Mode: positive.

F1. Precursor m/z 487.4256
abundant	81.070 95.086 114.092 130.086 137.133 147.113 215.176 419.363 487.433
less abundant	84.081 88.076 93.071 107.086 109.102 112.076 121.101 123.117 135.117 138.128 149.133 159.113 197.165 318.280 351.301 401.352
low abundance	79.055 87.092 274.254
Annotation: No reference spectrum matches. Tentative formulas, best first: C31H55N2O2+ (97% of fragment height). If right, neutral C31H54N2O2, [M+H]+. Under C31H55N2O2+: fragments: 419.363 C26H47N2O2+, 351.301 C21H39N2O2+, 318.280 C21H36NO+, 274.254 C19H32N+, 215.176 C11H23N2O2+, 197.165 C11H21N2O+, 159.113 C7H15N2O2+, 149.133 C11H17+, 147.113 C6H15N2O2+, 138.128 C9H16N+, 137.133 C10H17+, 135.117 C10H15+, 130.086 C6H12NO2+, 123.117 C9H15+, 121.101 C9H13+, 114.092 C6H12NO+, 112.076 C6H10NO+, 109.102 C8H13+, 107.086 C8H11+, 95.086 C7H11+, 93.071 C7H9+, 88.076 C4H10NO+, 84.081 C5H10N+, 81.070 C6H9+, 79.055 C6H7+. Neutral losses: C5H8 to 419.363. RT 10.2 min.

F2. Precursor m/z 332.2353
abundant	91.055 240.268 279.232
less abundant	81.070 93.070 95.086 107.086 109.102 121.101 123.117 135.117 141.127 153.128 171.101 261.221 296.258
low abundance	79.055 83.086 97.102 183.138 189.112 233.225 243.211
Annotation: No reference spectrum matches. Formula: undetermined. Neutral losses: HCl to 296.258. Low-mass fragments fit 153.128 C10H17O+, 141.127 C9H17O+, 135.117 C10H15+, 123.117 C9H15+, 121.101 C9H13+, 109.102 C8H13+, 107.086 C8H11+, 95.086 C7H11+, 93.070 C7H9+, 91.055 C7H7+, 81.070 C6H9+. Possible markers: 91.055 (benzyl or tropylium). RT 10.5 min.

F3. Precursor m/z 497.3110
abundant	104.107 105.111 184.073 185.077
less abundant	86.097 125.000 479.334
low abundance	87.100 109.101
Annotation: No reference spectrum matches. Formula: undetermined. Low-mass fragments fit 104.107 C5H14NO+, 86.097 C5H12N+. Possible markers: 104.107 (choline). RT 10.3 min.

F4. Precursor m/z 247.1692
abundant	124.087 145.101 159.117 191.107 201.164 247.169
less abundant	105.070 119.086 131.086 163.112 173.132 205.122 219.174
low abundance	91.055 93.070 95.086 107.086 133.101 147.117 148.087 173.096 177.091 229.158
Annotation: Ion formula C16H23O2+; adduct and structure open. RT 10.3 min.
Fragment ions: 105.070 = C8H9+ | 119.086 = C9H11+ | 131.086 = C10H11+ | 133.101 = C10H13+ | 145.101 = C11H13+ | 159.117 = C12H15+ | 163.112 = C11H15O+ | 173.132 = C13H17+ | 191.107 = C12H15O2+ | 201.164 = C15H21+ | 205.122 = C13H17O2+ | 219.174 = C15H23O+ | 229.158 = C16H21O+ | 247.169 = precursor

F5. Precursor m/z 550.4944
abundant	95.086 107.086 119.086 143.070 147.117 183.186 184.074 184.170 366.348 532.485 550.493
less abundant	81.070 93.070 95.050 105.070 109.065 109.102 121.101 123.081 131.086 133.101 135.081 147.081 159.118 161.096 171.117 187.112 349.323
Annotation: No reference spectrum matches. Formula: undetermined. Neutral losses: H2O to 532.485. Low-mass fragments fit 171.117 C13H15+, 159.118 C12H15+, 147.117 C11H15+, 143.070 C7H11O3+, 135.081 C9H11O+, 133.101 C10H13+, 131.086 C10H11+, 123.081 C8H11O+, 121.101 C9H13+, 119.086 C9H11+, 109.102 C8H13+, 109.065 C7H9O+, 107.086 C8H11+, 105.070 C8H9+, 95.086 C7H11+, 95.050 C6H7O+, 93.070 C7H9+, 81.070 C6H9+. RT 10.4 min.

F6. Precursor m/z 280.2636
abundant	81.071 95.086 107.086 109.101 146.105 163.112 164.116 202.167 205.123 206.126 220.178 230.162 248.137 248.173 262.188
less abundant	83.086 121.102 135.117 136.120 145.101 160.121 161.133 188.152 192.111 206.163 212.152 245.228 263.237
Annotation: Likely formula C18H30O ([M+NH4]+, ion C18H34NO+). Some main peaks are unassigned, so the spectrum may be mixed. RT 10.2 min.

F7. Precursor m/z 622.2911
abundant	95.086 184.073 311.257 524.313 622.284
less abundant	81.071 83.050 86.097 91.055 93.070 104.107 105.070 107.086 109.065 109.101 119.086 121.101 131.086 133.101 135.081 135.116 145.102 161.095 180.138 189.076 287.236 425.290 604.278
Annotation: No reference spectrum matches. Formula: undetermined. Low-mass fragments fit 145.102 C11H13+, 135.081 C9H11O+, 133.101 C10H13+, 131.086 C10H11+, 121.101 C9H13+, 119.086 C9H11+, 109.101 C8H13+, 109.065 C7H9O+, 107.086 C8H11+, 105.070 C8H9+, 104.107 C5H14NO+, 95.086 C7H11+, 93.070 C7H9+, 91.055 C7H7+, 86.097 C5H12N+, 83.050 C5H7O+, 81.071 C6H9+. Possible markers: 104.107 (choline). RT 10.2 min.

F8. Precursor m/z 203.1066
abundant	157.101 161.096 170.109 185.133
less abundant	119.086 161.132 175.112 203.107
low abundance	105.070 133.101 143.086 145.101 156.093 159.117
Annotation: Ion formula C13H15O2+; adduct and structure open. RT 10.4 min.

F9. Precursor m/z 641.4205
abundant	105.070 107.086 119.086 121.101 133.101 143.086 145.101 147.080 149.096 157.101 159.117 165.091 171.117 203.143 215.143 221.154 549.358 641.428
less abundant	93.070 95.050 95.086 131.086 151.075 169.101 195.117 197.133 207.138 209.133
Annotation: Ion formula C42H57O5+; adduct and structure open. Class: Prenol lipids. RT 10.4 min.
Structure candidates for C42H58O6 [M+H-H2O]+, most likely first: Fucoxanthin, CC(=O)OC1CC(C)(C)C(=C=CC(C)=CC=CC(C)=CC=CC=C(C)C=CC=C(C)C(=O)CC23OC2(C)CC(O)CC3(C)C)C(C)(O)C1, p=0.23 | none of these, p=0.77
Fragment ions: 93.070 = C7H9+ | 95.050 = C6H7O+ | 95.086 = C7H11+ | 105.070 = C8H9+ | 107.086 = C8H11+ | 119.086 = C9H11+ | 121.101 = C9H13+ | 131.086 = C10H11+ | 133.101 = C10H13+ | 143.086 = C11H11+ | 145.101 = C11H13+ | 147.080 = C10H11O+ | 149.096 = C10H13O+ | 151.075 = C9H11O2+ | 157.101 = C12H13+ | 159.117 = C12H15+ | 165.091 = C10H13O2+ | 169.101 = C13H13+ | 171.117 = C13H15+ | 195.117 = C15H15+ | 197.133 = C15H17+ | 203.143 = C14H19O+ | 207.138 = C13H19O2+ | 209.133 = C16H17+ | 221.154 = C14H21O2+ | 549.358 = C35H49O5+ | 641.428 = precursor

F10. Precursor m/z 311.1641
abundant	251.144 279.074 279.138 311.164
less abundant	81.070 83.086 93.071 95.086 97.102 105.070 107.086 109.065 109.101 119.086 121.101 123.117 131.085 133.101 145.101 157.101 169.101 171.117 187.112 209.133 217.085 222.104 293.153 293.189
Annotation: Ion formula probably C20H23O3+. RT 10.6 min.
Fragment ions: 81.070 = C6H9+ | 83.086 = C6H11+ | 93.071 = C7H9+ | 95.086 = C7H11+ | 97.102 = C7H13+ | 105.070 = C8H9+ | 107.086 = C8H11+ | 109.065 = C7H9O+ | 109.101 = C8H13+ | 119.086 = C9H11+ | 121.101 = C9H13+ | 123.117 = C9H15+ | 131.085 = C10H11+ | 133.101 = C10H13+ | 145.101 = C11H13+ | 157.101 = C12H13+ | 169.101 = C13H13+ | 171.117 = C13H15+ | 187.112 = C13H15O+ | 209.133 = C16H17+ | 222.104 = C16H14O+• | 251.144 = C18H19O+ | 279.138 = C19H19O2+ | 311.164 = precursor

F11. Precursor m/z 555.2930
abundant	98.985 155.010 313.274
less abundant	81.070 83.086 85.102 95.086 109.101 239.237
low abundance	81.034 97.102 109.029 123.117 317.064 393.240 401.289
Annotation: Likely the lipid LPI 16:0 (C25H49O12P, [M+H-H2O]+). RT 10.2 min.
Fragment ions: 81.034 = C5H5O+ | 81.070 = C6H9+ | 83.086 = C6H11+ | 85.102 = C6H13+ | 95.086 = C7H11+ | 97.102 = C7H13+ | 98.985 = H4O4P+ | 109.029 = C6H5O2+ | 109.101 = C8H13+ | 123.117 = C9H15+ | 155.010 = C3H8O5P+ | 239.237 = C16H31O+ | 313.274 = C19H37O3+ | 317.064 = C9H18O10P+

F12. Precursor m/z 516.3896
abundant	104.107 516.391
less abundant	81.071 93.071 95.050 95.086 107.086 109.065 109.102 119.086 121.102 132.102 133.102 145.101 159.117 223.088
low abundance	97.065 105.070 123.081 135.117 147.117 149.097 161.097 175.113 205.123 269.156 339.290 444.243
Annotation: [M+H]+ of C28H53NO7; a weak lead is LDGCC 18:1, CCCCCCCCC=CCCCCCCCC(=O)OCC(O)COC(OCC[N+](C)(C)C)C(=O)[O-] or something close to it. This scan alone may not settle the call. RT 10.4 min.
Structure candidates for C28H53NO7 [M+H]+, most likely first: LDGCC 18:1, CCCCCCCCC=CCCCCCCCC(=O)OCC(O)COC(OCC[N+](C)(C)C)C(=O)[O-], p=0.57 | none of these, p=0.43
Fragment ions: 81.071 = C6H9+ | 93.071 = C7H9+ | 95.050 = C6H7O+ | 95.086 = C7H11+ | 97.065 = C6H9O+ | 104.107 = C5H14NO+ | 105.070 = C8H9+ | 107.086 = C8H11+ | 109.065 = C7H9O+ | 109.102 = C8H13+ | 119.086 = C9H11+ | 121.102 = C9H13+ | 123.081 = C8H11O+ | 132.102 = C6H14NO2+ | 133.102 = C10H13+ | 135.117 = C10H15+ | 145.101 = C11H13+ | 147.117 = C11H15+ | 149.097 = C10H13O+ | 159.117 = C12H15+ | 161.097 = C11H13O+ | 175.113 = C12H15O+ | 205.123 = C13H17O2+ | 339.290 = C21H39O3+ | 516.391 = precursor

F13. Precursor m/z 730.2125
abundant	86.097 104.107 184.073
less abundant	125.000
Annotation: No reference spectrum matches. Tentative formulas, best first: C36H37NNaO14+ (89% of fragment height). Low-mass fragments fit 104.107 C5H14NO+, 86.097 C5H12N+. Possible markers: 104.107 (choline). RT 10.3 min.

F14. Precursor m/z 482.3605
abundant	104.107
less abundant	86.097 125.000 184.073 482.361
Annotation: Likely the lipid LPC O-16:0 (C24H52NO6P, [M+H]+). RT 10.4 min.
Fragment ions: 86.097 = C5H12N+ | 104.107 = C5H14NO+ | 125.000 = C2H6O4P+ | 184.073 = C5H15NO4P+ | 482.361 = precursor

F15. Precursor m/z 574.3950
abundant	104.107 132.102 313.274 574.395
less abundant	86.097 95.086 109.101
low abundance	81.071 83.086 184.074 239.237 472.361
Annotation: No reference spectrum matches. Tentative formulas, best first: C30H56NO9+ (92% of fragment height). Under C30H56NO9+: main product ions: 313.274 C19H37O3+, 109.101 C8H13+, 95.086 C7H11+. RT 10.5 min.

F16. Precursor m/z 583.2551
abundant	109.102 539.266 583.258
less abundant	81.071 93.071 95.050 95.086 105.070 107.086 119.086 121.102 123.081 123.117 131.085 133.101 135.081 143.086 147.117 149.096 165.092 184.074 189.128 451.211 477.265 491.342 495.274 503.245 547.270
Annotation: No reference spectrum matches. Tentative formulas, best first: C32H39O10+ (96% of fragment height). Neutral losses: CO2 to 539.266. Low-mass fragments fit 165.092 C10H13O2+, 149.096 C10H13O+, 147.117 C11H15+, 143.086 C11H11+, 135.081 C9H11O+, 133.101 C10H13+, 131.085 C10H11+, 123.117 C9H15+, 123.081 C8H11O+, 121.102 C9H13+, 119.086 C9H11+, 109.102 C8H13+, 107.086 C8H11+, 105.070 C8H9+, 95.086 C7H11+, 95.050 C6H7O+, 93.071 C7H9+, 81.071 C6H9+. RT 10.5 min.

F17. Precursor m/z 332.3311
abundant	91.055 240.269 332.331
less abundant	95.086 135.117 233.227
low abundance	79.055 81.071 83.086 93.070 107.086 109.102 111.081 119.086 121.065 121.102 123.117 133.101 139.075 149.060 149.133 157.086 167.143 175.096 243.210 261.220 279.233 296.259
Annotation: [M]+ of C23H42N; probably Benzyl-dimethyl-tetradecylammonium, CCCCCCCCCCCCCC[N+](C)(C)Cc1ccccc1 or a near isomer. This scan alone may not settle the call. RT 10.5 min.
Structure candidates for C23H42N [M]+, most likely first: Benzyl-dimethyl-tetradecylammonium, CCCCCCCCCCCCCC[N+](C)(C)Cc1ccccc1, p=0.73 | none of these, p=0.27
Fragment ions: 79.055 = C6H7+ | 81.071 = C6H9+ | 83.086 = C6H11+ | 91.055 = C7H7+ | 93.070 = C7H9+ | 95.086 = C7H11+ | 107.086 = C8H11+ | 109.102 = C8H13+ | 121.102 = C9H13+ | 123.117 = C9H15+ | 135.117 = C10H15+ | 149.133 = C11H17+ | 233.227 = C17H29+ | 240.269 = C16H34N+ | 332.331 = precursor

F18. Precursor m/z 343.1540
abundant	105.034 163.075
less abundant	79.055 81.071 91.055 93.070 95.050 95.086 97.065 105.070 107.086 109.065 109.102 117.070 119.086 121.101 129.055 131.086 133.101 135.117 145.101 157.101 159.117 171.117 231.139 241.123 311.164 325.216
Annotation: [M+H]+ of C20H22O5; probably Di(propylene glycol) dibenzoate, CC(COCC(C)OC(=O)c1ccccc1)OC(=O)c1ccccc1 or a near isomer. Class: Benzene and substituted derivatives. RT 10.5 min.
Structure candidates for C20H22O5 [M+H]+, most likely first: Di(propylene glycol) dibenzoate, CC(COCC(C)OC(=O)c1ccccc1)OC(=O)c1ccccc1, p=0.14 | 2-(2-benzoyloxypropoxy)propyl benzoate, CC(COC(=O)c1ccccc1)OCC(C)OC(=O)c1ccccc1, p=0.03 | 1-(1-benzoyloxypropoxy)propyl benzoate, CCC(OC(=O)c1ccccc1)OC(CC)OC(=O)c1ccccc1, p=0.03 | none of these, p=0.80
Fragment ions: 79.055 = C6H7+ | 81.071 = C6H9+ | 91.055 = C7H7+ | 93.070 = C7H9+ | 95.050 = C6H7O+ | 95.086 = C7H11+ | 97.065 = C6H9O+ | 105.034 = C7H5O+ | 105.070 = C8H9+ | 107.086 = C8H11+ | 109.065 = C7H9O+ | 109.102 = C8H13+ | 117.070 = C9H9+ | 119.086 = C9H11+ | 121.101 = C9H13+ | 129.055 = C6H9O3+ | 131.086 = C10H11+ | 133.101 = C10H13+ | 135.117 = C10H15+ | 145.101 = C11H13+ | 157.101 = C12H13+ | 159.117 = C12H15+ | 163.075 = C10H11O2+ | 171.117 = C13H15+ | 231.139 = C15H19O2+ | 241.123 = C16H17O2+

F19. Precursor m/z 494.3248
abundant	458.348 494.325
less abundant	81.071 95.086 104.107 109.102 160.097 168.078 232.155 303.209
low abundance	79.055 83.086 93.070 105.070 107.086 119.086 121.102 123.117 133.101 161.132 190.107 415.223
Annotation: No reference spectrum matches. Formula: undetermined. Low-mass fragments fit 160.097 C7H14NO3+, 109.102 C8H13+, 104.107 C5H14NO+, 95.086 C7H11+, 81.071 C6H9+. RT 10.6 min.

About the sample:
Source given for the study: environmental samples
Mass spectrometer: Q Exactive
Preparation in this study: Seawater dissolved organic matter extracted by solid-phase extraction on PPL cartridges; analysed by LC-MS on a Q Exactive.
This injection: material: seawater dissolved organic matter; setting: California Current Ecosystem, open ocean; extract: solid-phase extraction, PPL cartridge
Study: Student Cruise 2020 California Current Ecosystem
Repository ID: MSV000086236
